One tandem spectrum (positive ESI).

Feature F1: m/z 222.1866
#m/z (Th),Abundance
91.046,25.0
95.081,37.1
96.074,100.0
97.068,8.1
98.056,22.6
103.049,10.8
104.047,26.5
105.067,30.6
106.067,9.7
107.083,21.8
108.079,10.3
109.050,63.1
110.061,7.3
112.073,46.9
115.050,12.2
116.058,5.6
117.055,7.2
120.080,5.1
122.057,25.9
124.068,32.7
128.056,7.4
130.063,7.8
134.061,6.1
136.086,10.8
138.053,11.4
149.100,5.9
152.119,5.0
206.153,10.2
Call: Ion formula probably C14H24NO+. Much of the strong signal is not assigned to this ion. Elutes at 10.6 min.

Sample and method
The study covers: Salinispora, Pseudomonas stutzeri, Pseudomonas plecoglossicida, Bacillus velezensis
Instrument: micrOTOF-Q II
Study design: Marine bacterial isolates were grown in A1 liquid medium and extracted with ethyl acetate for molecular networking. The runs cover different isolates plus a medium control.
Preparation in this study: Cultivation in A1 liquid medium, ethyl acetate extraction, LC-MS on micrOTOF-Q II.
Sample metadata: material: culture extract; medium: A1 liquid medium; extract: ethyl acetate
Data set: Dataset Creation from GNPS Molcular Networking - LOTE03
Tags: Marine, Bacteria
